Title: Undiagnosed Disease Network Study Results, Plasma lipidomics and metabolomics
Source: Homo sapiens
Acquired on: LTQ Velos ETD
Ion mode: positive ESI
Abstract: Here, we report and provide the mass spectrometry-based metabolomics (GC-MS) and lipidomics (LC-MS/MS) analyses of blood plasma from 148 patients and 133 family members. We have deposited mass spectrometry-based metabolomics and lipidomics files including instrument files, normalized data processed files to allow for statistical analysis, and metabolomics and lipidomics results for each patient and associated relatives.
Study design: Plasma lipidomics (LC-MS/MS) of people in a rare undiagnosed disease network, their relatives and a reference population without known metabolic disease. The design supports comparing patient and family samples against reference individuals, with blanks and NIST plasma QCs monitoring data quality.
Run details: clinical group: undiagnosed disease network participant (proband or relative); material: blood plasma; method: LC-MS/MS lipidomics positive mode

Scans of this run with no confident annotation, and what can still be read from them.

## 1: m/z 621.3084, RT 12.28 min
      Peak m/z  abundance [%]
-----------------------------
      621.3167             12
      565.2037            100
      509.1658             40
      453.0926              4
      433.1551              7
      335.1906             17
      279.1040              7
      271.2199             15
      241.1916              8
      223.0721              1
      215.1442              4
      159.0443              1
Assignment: Ion formula C33H51O7P2+; adduct and structure open. This scan alone may not settle the call. Much of the strong signal is not assigned to this ion.

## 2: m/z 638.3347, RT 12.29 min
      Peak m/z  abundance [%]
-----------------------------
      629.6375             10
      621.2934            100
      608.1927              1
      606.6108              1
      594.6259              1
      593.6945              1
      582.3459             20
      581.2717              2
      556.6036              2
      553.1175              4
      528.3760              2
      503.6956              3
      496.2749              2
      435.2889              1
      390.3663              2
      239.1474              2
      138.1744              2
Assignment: Ion formula C33H54NO7P2+; adduct and structure open. Another ion of the same compound would help confirm this.

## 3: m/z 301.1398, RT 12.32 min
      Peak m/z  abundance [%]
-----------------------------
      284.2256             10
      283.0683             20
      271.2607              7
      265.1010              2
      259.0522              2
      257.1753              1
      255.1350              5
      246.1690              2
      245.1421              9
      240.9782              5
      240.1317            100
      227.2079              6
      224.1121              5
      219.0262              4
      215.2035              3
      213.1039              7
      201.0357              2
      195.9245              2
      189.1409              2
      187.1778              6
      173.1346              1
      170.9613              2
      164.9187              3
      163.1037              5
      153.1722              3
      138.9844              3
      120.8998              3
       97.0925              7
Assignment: Best ion formula, uncertain: C16H22NaO4+. This scan alone may not settle the call.

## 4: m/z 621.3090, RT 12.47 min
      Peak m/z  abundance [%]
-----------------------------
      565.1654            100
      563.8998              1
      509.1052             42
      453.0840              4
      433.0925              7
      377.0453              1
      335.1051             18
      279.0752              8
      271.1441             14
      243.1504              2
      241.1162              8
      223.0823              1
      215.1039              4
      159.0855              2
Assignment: Ion formula C33H51O7P2+; adduct and structure open. This scan alone may not settle the call. Much of the strong signal is not assigned to this ion.

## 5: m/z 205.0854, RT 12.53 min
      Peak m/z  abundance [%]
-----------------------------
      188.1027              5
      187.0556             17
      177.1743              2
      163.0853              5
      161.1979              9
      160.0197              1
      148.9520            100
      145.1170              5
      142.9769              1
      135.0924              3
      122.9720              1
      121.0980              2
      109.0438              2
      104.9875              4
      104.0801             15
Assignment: Best ion formula, uncertain: C12H13O3+. This scan alone may not settle the call. Much of the strong signal is not assigned to this ion.

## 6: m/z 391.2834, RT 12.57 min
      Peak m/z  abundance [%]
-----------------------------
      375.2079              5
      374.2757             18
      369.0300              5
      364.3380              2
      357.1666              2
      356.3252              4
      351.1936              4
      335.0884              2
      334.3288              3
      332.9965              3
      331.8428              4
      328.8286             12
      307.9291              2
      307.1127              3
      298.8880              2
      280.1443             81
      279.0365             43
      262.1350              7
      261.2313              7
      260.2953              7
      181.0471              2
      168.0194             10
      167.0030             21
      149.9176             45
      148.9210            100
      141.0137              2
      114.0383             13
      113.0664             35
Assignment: Best ion formula, uncertain: C24H39O4+. This scan alone may not settle the call. Much of the strong signal is not assigned to this ion.

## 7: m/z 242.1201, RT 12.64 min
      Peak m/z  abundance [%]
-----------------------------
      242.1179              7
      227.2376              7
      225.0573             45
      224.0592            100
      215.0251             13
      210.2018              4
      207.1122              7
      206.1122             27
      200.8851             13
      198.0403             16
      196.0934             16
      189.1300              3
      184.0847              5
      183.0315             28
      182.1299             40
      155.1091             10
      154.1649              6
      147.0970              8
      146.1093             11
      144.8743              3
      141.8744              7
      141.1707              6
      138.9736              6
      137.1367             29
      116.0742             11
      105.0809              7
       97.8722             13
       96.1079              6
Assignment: Best ion formula, uncertain: C12H20NO2S+. This scan alone may not settle the call. Much of the strong signal is not assigned to this ion.

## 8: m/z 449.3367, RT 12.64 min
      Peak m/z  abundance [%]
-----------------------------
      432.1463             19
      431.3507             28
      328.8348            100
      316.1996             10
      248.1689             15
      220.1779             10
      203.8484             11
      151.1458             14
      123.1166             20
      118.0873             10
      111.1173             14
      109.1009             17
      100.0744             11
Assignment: Best ion formula, uncertain: C26H45N2O4+. This scan alone may not settle the call.

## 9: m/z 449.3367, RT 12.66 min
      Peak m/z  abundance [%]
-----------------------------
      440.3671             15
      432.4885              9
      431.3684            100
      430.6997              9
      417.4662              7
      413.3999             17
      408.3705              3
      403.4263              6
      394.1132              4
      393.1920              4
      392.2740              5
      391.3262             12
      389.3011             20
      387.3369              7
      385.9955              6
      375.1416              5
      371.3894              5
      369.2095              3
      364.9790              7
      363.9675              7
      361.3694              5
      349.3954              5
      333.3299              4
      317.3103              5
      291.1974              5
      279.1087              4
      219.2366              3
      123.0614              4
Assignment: Best ion formula, uncertain: C26H45N2O4+. This scan alone may not settle the call. Much of the strong signal is not assigned to this ion.

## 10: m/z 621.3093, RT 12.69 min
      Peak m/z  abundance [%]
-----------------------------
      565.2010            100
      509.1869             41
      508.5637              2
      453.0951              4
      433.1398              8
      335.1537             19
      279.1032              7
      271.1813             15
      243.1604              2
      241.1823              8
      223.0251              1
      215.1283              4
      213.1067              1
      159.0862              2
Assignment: Ion formula C33H51O7P2+; adduct and structure open. This scan alone may not settle the call. Much of the strong signal is not assigned to this ion.

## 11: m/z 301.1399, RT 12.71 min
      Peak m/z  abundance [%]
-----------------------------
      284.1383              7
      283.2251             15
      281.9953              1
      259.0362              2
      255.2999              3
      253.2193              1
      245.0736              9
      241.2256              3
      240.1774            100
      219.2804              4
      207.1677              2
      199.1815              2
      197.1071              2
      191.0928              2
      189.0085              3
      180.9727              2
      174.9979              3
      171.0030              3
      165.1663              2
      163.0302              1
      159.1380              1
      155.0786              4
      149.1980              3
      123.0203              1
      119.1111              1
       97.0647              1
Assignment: Ion formula C16H22NaO4+; adduct and structure open. Another ion of the same compound would help confirm this.

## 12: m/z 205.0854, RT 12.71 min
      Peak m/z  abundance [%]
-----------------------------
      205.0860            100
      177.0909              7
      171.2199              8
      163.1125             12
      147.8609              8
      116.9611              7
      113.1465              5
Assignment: Ion formula C12H13O3+; adduct and structure open. This scan alone may not settle the call.

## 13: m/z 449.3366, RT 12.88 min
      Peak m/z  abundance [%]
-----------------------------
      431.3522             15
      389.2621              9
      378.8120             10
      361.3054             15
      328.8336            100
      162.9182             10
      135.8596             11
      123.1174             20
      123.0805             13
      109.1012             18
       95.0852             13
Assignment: Best ion formula, uncertain: C26H45N2O4+. This scan alone may not settle the call.

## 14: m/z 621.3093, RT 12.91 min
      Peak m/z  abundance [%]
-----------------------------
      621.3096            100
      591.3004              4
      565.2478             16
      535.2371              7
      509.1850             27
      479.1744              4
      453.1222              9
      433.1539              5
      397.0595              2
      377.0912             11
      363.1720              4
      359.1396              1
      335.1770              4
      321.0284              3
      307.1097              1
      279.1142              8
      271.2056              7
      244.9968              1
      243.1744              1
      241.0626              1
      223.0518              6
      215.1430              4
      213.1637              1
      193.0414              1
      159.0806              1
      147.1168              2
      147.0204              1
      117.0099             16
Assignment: Tentatively CC(C)(C)c1ccc(OP2OCC3(CO2)COP(=O)(Oc2ccc(C(C)(C)C)cc2C(C)(C)C)OC3)c(C(C)(C)C)c1 (C33H50O7P2, [M+H]+). Estimated probability 0.55.
Structure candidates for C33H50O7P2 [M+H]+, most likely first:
- CC(C)(C)c1ccc(OP2OCC3(CO2)COP(=O)(Oc2ccc(C(C)(C)C)cc2C(C)(C)C)OC3)c(C(C)(C)C)c1, p=0.55
- something else, p=0.45
Fragment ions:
- 147.0204 C5H8O3P+
- 147.1168 C11H15+
- 159.0806 C11H11O+
- 213.1637 C16H21+
- 215.1430 C15H19O+
- 223.0518 C11H12O3P+
- 271.2056 C19H27O+
- 279.1142 C15H20O3P+
- 307.1097 C16H20O4P+
- 321.0284 C11H15O7P2+
- 335.1770 C19H28O3P+
- 359.1396 C20H24O4P+
- 363.1720 C20H28O4P+
- 377.0912 C15H23O7P2+
- 397.0595 C17H19O7P2+
- 433.1539 C19H31O7P2+ (loss of C14H20)
- 453.1222 C21H27O7P2+ (loss of C12H24)
- 479.1744 C24H33O6P2+ (loss of C9H18O)
- 509.1850 C25H35O7P2+ (loss of C8H16)
- 535.2371 C28H41O6P2+ (loss of C5H10O)
- 565.2478 C29H43O7P2+ (loss of C4H8)
- 591.3004 C32H49O6P2+ (loss of CH2O)
- 621.3096 C33H51O7P2+ precursor

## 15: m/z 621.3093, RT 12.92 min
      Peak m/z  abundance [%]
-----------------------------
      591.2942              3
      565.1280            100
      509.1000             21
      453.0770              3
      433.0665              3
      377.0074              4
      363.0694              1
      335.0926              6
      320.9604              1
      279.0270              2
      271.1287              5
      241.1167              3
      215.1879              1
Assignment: Ion formula C33H51O7P2+; adduct and structure open. This scan alone may not settle the call. Much of the strong signal is not assigned to this ion.
